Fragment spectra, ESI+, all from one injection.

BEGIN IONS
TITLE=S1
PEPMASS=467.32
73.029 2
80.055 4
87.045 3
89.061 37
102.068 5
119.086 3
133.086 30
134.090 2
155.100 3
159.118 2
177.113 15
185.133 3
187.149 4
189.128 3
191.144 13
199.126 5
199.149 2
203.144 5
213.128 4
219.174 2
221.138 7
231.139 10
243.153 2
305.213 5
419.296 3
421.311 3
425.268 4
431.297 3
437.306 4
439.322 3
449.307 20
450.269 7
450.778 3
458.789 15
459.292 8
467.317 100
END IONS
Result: By mass alone: 159.118 C12H15+, 133.086 C6H13O3+, 119.086 C9H11+, 89.061 C4H9O2+, 87.045 C4H7O2+. Possible markers: 133.086 (polyethylene glycol unit), 89.061 (polyethylene glycol unit). Observed at 1.6 min.

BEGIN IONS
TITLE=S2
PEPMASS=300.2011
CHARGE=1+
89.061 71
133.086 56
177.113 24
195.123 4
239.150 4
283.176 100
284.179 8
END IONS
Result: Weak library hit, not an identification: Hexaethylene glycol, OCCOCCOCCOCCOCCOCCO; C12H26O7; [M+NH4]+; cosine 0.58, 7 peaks. By mass alone: 89.061 C4H9O2+. Possible markers: 89.061 (polyethylene glycol unit). Observed at 1.5 min.

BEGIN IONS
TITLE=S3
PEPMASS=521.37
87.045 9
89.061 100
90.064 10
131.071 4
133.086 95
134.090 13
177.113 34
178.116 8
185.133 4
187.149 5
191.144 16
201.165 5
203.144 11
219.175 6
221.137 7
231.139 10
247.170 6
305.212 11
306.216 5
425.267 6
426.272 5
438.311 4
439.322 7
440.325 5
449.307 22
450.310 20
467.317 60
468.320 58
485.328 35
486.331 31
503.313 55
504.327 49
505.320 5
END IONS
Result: Likely formula C30H46O6 ([M+NH4]+, ion C30H50NO6+). The selected precursor is its M+1 isotope peak. Observed at 1.5 min.

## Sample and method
Organism: Rhodospirillales_bacterium
Acquired on: Q Exactive
Preparation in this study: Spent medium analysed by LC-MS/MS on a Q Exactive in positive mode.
Sample: method: Q Exactive, positive mode, LC-MS/MS; material: spent medium; treatment: bacterial isolate incubation in plant exudates; strain: URHD0017
Study: Avena isolates exudates uptake
Repository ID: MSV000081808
